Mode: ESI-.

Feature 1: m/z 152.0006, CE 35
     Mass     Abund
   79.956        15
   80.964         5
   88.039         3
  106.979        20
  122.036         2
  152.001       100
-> Losses from the precursor: CH3NO to 106.979. No confident formula. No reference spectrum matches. RT = 4.6 min

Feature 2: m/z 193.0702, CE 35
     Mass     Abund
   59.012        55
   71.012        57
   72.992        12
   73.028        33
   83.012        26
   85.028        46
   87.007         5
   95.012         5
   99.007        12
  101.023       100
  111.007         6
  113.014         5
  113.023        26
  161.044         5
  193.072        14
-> Best ion formula, uncertain: C7H13O6-. The call may need more than this one scan. Some main peaks are unassigned, so the spectrum may be mixed. RT = 4.7 min

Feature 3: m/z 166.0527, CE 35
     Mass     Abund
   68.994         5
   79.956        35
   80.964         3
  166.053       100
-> Likely inorganic or metal-containing ion. This scan alone may not settle the call. Estimated probability 0.78. RT = 4.7 min

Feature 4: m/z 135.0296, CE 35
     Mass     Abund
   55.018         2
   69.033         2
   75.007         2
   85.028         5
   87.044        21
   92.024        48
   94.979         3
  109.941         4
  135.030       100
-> Best ion formula, uncertain: C4H7O5-. This ion alone may not settle the call. RT = 4.7 min

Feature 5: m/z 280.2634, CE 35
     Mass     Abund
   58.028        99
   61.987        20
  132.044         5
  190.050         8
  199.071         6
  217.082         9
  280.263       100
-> Best ion formula, uncertain: C18H34NO-. RT = 4.8 min

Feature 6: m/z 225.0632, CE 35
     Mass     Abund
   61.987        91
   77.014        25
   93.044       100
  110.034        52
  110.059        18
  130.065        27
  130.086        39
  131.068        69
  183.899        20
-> Ion formula C11H10N2NaO2-; adduct and structure open. This ion alone may not settle the call. RT = 4.9 min

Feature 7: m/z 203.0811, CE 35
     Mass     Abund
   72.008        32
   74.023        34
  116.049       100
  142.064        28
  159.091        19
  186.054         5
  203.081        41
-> Losses from the precursor: CO2 to 159.091. Best ion formula, uncertain: C11H11N2O2-. The call may need more than this one scan. Some main peaks are unassigned, so the spectrum may be mixed. RT = 4.9 min

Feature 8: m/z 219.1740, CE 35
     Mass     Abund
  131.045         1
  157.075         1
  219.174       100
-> Best ion formula, uncertain: C15H23O-. This scan alone may not settle the call. RT = 4.9 min

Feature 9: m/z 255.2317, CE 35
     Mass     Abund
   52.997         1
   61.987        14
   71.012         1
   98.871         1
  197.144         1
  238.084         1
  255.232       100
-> Best ion formula, uncertain: C16H31O2-. RT = 5.0 min

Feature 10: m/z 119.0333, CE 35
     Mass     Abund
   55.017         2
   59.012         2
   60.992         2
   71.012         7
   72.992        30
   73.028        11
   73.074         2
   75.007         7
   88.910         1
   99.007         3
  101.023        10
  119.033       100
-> Losses from the precursor: H2O to 101.023, CH2O2 to 73.028, C2H6O to 72.992. No confident formula. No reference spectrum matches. RT = 5.0 min

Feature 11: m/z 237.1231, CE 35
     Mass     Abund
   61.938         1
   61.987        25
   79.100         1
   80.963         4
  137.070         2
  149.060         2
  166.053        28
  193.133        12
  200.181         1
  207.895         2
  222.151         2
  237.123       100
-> Losses from the precursor: CO2 to 193.133. Best ion formula, uncertain: C12H17N2O3-. This scan alone may not settle the call. RT = 5.0 min

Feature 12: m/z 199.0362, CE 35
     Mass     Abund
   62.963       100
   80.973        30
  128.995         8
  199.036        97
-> Best ion formula, uncertain: C5H12O6P-. Some main peaks are unassigned, so the spectrum may be mixed. RT = 5.0 min

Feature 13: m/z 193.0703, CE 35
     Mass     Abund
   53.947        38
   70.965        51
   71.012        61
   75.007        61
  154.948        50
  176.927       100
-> Ion formula C7H13O6-; adduct and structure open. This scan alone may not settle the call. Some main peaks are unassigned, so the spectrum may be mixed. RT = 5.1 min

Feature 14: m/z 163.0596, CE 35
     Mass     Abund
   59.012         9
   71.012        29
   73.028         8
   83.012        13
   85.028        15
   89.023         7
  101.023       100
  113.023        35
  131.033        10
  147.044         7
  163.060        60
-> Losses from the precursor: CH4O to 131.033. Ion formula C6H11O5-; adduct and structure open. Some main peaks are unassigned, so the spectrum may be mixed. RT = 5.1 min

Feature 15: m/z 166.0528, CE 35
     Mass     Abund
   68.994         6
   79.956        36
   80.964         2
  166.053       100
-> Likely inorganic or metal-containing ion. This scan alone may not settle the call. Estimated probability 0.78. RT = 5.1 min

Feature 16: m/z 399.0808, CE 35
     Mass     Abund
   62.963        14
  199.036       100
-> Possibly a dimer of the ion at 199.036. No confident formula. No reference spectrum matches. RT = 5.1 min

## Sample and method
Organism or sample type: Mus musculus
Mass spectrometer: Thermo Q Exactive Orbitrap
Preparation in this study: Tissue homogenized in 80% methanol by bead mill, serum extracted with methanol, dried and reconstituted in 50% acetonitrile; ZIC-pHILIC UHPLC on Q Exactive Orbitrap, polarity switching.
Time: embryonic day 15
Treatment: 13C-glucose infusion of dam for 3 hours
Health: normal pregnancy (euglycemic)
Genotype: wild type dam
Material: maternal serum
Title: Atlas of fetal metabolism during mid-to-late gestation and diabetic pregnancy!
